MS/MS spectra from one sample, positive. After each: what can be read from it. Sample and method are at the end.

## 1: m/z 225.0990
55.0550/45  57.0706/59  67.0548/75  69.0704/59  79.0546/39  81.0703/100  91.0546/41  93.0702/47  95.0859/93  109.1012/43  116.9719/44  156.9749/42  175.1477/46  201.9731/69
Likely inorganic or metal-containing ion. This scan alone may not settle the call. RT 388 s.

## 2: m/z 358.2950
67.0548/37(C5H7+)  79.0547/33(C6H7+)  81.0703/43(C6H9+)  93.0702/48(C7H9+)  95.0858/33(C7H11+)  107.0857/28(C8H11+)  121.1012/45(C9H13+)  135.1167/32(C10H15+)  263.2002/27(C17H27O2+)  273.1844/74  291.1950/100  305.2106/22  309.2056/49  323.2213/33
The ion is C20H40NO4+. This scan alone may not settle the call. RT 387 s.

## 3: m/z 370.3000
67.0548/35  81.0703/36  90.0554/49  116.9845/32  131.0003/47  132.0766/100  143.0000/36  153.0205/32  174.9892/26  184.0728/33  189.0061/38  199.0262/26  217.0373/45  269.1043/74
Fragments with one fitting formula: 90.0554 C3H8NO2+, 81.0703 C6H9+, 67.0548 C5H7+. RT 399 s.

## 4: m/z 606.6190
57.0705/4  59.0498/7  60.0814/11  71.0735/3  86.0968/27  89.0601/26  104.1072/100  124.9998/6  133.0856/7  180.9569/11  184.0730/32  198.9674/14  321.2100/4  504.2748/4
Fragments with one fitting formula: 104.1072 C5H14NO+, 89.0601 C4H9O2+, 86.0968 C5H12N+, 60.0814 C3H10N+, 59.0498 C3H7O+. RT 406 s.

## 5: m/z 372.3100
67.0548/37(C5H7+)  79.0547/28(C6H7+)  81.0703/46(C6H9+)  91.0545/13(C7H7+)  93.0702/38(C7H9+)  95.0859/32(C7H11+)  107.0858/29(C8H11+)  121.1012/37(C9H13+)  131.0856/14(C10H11+)  135.1167/23(C10H15+)  291.2313/29(C19H31O2+)  301.2159/49  319.2262/100  337.2367/65
Tentative composition C21H42NO4+. This scan alone may not settle the call. RT 377 s.

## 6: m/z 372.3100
67.0548/67(C5H7+)  79.0547/58(C6H7+)  81.0704/79(C6H9+)  93.0702/68(C7H9+)  95.0859/47(C7H11+)  107.0858/47(C8H11+)  121.1010/47(C9H13+)  135.1167/44(C10H15+)  283.2625/90(C18H35O2+)  287.2003/89  305.2106/100  319.2257/54  323.2202/34  337.2373/86
Ion C21H42NO4+, likely [M+NH4]+ of C21H38O4; structure open. RT 407 s.

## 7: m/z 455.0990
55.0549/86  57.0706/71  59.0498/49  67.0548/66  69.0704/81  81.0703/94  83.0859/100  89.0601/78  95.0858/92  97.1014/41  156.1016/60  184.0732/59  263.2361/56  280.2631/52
Fragments with one fitting formula: 97.1014 C7H13+, 95.0858 C7H11+, 89.0601 C4H9O2+, 83.0859 C6H11+, 81.0703 C6H9+, 69.0704 C5H9+, 67.0548 C5H7+, 59.0498 C3H7O+, 57.0706 C4H9+, 55.0549 C4H7+. RT 401 s.

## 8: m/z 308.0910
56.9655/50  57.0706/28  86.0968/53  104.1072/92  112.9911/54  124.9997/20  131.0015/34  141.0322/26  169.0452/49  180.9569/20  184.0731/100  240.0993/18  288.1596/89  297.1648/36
Fragments with one fitting formula: 104.1072 C5H14NO+, 86.0968 C5H12N+, 57.0706 C4H9+. RT 397 s.

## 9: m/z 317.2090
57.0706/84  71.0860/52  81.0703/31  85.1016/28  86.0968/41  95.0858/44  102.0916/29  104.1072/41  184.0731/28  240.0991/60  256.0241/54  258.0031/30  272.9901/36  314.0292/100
Fragments with one fitting formula: 104.1072 C5H14NO+, 95.0858 C7H11+, 86.0968 C5H12N+, 85.1016 C6H13+, 81.0703 C6H9+, 71.0860 C5H11+, 57.0706 C4H9+. RT 395 s.

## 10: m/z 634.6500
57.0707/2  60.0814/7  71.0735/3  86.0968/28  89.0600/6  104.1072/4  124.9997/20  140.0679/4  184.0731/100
Fragments with one fitting formula: 89.0600 C4H9O2+, 86.0968 C5H12N+, 60.0814 C3H10N+. RT 377 s.

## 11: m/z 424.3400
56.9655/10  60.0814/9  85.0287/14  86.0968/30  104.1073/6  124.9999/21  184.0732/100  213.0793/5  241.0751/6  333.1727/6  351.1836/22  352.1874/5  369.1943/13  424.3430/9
Fragments with one fitting formula: 104.1073 C5H14NO+, 86.0968 C5H12N+, 85.0287 C4H5O2+, 60.0814 C3H10N+. RT 388 s.

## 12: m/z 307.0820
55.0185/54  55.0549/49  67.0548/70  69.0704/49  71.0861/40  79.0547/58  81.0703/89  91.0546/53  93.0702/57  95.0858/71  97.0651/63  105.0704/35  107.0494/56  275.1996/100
Fragments with one fitting formula: 105.0704 C8H9+, 95.0858 C7H11+, 93.0702 C7H9+, 91.0546 C7H7+, 81.0703 C6H9+, 79.0547 C6H7+, 71.0861 C5H11+, 69.0704 C5H9+, 67.0548 C5H7+, 55.0549 C4H7+, 55.0185 C3H3O+. RT 396 s.

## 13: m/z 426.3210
55.0550/9(C4H7+)  57.0706/31(C4H9+)  59.0499/100(C3H7O+)  86.0967/11(C5H12N+)  87.0444/11(C4H7O2+)  89.0601/70  101.0597/9(C5H9O2+)  101.0964/9(C6H13O+)  103.0756/19(C5H11O2+)  133.0860/26  145.1224/11(C8H17O2+)  147.1016/16(C7H15O3+)  159.1381/14(C9H19O2+)  184.0732/27
Tentative composition C24H44NO5+. This scan alone may not settle the call. RT 391 s.

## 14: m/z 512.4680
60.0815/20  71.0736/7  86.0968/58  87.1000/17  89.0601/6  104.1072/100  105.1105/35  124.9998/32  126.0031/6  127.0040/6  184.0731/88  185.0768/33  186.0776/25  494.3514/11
Fragments with one fitting formula: 104.1072 C5H14NO+, 89.0601 C4H9O2+, 86.0968 C5H12N+, 60.0815 C3H10N+. RT 412 s.

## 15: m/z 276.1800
79.0545/42(C6H7+)  81.0703/47(C6H9+)  93.0701/51(C7H9+)  95.0857/100(C7H11+)  105.0701/31(C8H9+)  106.0736/36  107.0858/83(C8H11+)  119.0854/48(C9H11+)  121.1010/37(C9H13+)  134.1049/42  135.1167/40(C10H15+)  136.1202/31  176.1517/35  240.1815/30
Tentative composition C13H26NO5+. This scan alone may not settle the call. RT 378 s.

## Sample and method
Sample origin: Papio
Mass spectrometer: Q Exactive
Preparation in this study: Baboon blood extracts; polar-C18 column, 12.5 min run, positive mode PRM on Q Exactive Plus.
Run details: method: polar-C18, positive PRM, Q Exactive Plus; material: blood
Project: Massive UTEP BB Pos PRM 04192019
Accession: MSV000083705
